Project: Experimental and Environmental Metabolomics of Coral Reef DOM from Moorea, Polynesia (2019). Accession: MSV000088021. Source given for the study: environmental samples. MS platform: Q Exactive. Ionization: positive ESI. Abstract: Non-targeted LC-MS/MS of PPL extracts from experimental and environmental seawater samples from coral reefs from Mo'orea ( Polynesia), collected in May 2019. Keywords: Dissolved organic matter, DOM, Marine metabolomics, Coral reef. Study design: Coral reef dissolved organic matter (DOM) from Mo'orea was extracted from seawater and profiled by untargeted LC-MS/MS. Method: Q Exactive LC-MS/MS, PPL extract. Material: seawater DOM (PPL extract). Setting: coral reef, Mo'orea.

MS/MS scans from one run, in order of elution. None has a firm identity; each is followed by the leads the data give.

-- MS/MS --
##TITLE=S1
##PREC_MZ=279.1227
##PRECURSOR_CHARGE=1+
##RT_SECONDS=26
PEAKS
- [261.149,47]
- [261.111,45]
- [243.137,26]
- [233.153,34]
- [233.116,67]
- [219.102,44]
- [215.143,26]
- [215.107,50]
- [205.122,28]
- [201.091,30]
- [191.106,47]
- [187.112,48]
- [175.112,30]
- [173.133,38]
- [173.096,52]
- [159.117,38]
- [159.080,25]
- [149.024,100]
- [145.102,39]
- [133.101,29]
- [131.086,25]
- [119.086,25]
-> Precursor loses CH2O2 to 233.116, C2H4O2 to 219.102, CH2O2 + H2O to 215.107, C2H2O3 to 205.122. Fragments with one fitting formula: 173.133 C13H17+, 145.102 C11H13+, 133.101 C10H13+, 131.086 C10H11+, 119.086 C9H11+. No confident formula. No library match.

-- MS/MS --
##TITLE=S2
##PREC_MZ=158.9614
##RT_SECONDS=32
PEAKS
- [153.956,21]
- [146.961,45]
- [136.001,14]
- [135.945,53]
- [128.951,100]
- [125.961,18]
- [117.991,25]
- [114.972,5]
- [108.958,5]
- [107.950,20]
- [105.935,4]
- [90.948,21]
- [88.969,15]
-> Reads as inorganic or metal-containing ion. Estimated probability 0.80.

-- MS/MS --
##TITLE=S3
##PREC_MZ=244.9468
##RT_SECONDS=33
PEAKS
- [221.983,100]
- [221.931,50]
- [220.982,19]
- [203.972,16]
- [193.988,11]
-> Reads as inorganic or metal-containing ion. Estimated probability 0.80.

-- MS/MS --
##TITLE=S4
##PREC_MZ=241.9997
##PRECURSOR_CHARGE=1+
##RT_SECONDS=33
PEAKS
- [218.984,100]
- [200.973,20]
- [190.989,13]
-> Reads as inorganic or metal-containing ion. Estimated probability 0.80.

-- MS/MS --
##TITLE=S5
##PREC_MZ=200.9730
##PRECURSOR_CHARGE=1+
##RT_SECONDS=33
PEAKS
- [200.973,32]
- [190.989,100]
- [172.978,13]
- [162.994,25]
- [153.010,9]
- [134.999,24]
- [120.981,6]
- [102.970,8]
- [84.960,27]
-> Probably not a sample metabolite as such: calcium adduct ion, CaC8H3NO3+. Estimated probability 0.93.

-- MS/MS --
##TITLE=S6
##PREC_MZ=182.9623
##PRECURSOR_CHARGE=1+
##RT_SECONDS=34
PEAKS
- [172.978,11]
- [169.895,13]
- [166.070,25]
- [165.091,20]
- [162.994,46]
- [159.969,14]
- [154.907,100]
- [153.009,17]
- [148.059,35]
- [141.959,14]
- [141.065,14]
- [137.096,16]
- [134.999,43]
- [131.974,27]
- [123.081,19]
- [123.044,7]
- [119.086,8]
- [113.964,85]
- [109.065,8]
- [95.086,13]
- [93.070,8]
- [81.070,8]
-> Reads as inorganic or metal-containing ion. A better scan would help confirm this. Estimated probability 0.78.

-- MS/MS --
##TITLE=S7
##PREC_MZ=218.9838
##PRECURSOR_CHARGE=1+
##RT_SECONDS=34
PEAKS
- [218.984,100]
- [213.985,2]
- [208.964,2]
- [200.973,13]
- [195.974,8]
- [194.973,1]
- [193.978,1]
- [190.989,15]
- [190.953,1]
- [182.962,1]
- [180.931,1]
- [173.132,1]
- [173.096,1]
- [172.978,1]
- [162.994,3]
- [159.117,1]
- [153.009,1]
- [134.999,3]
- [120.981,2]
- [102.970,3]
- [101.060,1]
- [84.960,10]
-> Probably not a sample metabolite as such: calcium adduct ion, CaC8H5NO4+. Estimated probability 0.67.

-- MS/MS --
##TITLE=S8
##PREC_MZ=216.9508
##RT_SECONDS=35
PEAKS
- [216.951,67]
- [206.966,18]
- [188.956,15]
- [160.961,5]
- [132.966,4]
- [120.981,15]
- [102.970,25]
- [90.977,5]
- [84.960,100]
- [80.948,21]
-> Reads as inorganic or metal-containing ion. Estimated probability 0.80.

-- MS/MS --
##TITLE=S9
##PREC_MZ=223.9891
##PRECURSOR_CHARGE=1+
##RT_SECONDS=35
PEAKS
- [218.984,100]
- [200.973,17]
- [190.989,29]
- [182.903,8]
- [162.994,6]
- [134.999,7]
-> Reads as metal adduct ion. Estimated probability 0.58.

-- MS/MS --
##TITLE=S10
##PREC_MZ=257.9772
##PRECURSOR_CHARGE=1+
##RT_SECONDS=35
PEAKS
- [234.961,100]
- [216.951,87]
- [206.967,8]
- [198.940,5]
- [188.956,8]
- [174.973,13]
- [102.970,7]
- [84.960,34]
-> Reads as inorganic or metal-containing ion. Estimated probability 0.80.

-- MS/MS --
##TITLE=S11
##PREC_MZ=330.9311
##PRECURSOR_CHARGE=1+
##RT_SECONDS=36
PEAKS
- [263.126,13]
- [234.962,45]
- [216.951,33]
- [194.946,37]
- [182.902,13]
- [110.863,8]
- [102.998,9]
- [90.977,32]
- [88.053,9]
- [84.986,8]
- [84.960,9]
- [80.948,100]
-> Reads as inorganic or metal-containing ion. Estimated probability 0.80.

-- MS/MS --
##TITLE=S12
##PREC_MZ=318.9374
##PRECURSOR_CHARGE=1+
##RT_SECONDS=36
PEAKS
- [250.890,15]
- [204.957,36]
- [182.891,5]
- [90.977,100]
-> Reads as inorganic or metal-containing ion. Estimated probability 0.80.

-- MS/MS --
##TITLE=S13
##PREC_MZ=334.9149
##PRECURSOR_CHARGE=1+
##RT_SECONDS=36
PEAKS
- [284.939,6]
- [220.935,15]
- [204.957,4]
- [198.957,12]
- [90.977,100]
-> Reads as inorganic or metal-containing ion. Estimated probability 0.80.

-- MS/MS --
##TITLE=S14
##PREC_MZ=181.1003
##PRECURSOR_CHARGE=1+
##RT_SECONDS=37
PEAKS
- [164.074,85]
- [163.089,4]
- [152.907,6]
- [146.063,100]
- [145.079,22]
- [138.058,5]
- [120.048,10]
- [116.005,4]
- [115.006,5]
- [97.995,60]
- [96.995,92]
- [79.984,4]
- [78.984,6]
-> Precursor loses NH3 to 164.074, H2O + NH3 to 146.063, 2 H2O to 145.079. No confident formula. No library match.

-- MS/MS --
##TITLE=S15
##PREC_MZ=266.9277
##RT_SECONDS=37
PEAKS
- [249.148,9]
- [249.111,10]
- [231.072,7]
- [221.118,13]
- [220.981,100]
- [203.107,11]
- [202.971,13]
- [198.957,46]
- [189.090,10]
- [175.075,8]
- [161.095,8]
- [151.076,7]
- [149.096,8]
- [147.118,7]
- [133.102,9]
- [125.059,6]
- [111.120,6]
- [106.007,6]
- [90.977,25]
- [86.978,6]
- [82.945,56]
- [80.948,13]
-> Reads as inorganic or metal-containing ion. Estimated probability 0.80.

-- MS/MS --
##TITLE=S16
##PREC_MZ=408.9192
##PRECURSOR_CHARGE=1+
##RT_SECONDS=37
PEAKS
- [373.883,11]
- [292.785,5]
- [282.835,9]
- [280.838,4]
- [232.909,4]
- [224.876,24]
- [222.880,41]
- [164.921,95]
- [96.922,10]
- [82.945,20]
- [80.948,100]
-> Reads as inorganic or metal-containing ion. Estimated probability 0.80.

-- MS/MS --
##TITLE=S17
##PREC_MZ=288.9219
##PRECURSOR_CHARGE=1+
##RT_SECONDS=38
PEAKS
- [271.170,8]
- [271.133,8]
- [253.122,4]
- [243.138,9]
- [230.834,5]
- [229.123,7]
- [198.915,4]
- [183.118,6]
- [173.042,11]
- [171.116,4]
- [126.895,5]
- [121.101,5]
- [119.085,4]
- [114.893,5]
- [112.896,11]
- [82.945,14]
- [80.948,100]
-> Reads as inorganic or metal-containing ion. A better scan would help confirm this. Estimated probability 0.78.

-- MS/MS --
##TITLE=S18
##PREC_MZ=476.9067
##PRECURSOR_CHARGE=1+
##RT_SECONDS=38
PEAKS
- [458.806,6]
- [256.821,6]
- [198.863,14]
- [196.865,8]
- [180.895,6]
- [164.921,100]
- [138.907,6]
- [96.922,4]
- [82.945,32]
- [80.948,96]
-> Reads as inorganic or metal-containing ion. Estimated probability 0.80.

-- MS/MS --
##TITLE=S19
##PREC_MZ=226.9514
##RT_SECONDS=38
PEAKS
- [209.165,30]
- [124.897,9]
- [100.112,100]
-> Probably not a sample metabolite as such: salt cluster ion, C3H3O6Na4+. A better scan would help confirm this. Estimated probability 0.95.

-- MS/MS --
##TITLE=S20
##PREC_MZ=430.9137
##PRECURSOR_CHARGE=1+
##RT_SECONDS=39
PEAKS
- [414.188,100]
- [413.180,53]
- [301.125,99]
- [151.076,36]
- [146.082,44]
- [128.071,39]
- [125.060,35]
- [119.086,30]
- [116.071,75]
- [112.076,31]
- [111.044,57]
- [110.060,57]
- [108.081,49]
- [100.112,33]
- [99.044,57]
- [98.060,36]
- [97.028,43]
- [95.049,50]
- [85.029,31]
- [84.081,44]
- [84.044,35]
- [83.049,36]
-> Reads as inorganic or metal-containing ion. A better scan would help confirm this. Estimated probability 0.78.

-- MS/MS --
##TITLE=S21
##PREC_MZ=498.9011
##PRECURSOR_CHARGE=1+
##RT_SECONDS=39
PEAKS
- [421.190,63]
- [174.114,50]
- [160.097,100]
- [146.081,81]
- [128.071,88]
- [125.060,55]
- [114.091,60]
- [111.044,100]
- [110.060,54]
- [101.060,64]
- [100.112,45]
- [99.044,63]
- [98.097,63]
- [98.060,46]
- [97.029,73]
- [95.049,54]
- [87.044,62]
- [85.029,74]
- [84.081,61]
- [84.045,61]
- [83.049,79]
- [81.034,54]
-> Reads as inorganic or metal-containing ion. A better scan would help confirm this. Estimated probability 0.78.

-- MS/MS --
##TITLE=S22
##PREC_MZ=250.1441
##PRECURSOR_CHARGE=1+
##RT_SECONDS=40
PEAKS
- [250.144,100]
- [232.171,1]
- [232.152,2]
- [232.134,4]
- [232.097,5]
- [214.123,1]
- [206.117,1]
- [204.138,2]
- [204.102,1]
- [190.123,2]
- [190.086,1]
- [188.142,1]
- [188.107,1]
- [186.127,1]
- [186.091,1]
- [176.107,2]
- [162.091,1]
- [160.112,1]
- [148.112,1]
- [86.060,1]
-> The ion is C14H20NO3+. Estimated probability 1.00.
Peak assignments: m/z 86.060 C4H8NO+; m/z 148.112 C10H14N+; m/z 160.112 C11H14N+; m/z 162.091 C10H12NO+; m/z 176.107 C11H14NO+; m/z 186.091 C12H12NO+; m/z 186.127 C13H16N+; m/z 188.107 C12H14NO+; m/z 190.086 C11H12NO2+; m/z 190.123 C12H16NO+; m/z 204.102 C12H14NO2+; m/z 204.138 C13H18NO+; m/z 206.117 C12H16NO2+; m/z 214.123 C14H16NO+; m/z 232.134 C14H18NO2+; m/z 250.144 precursor
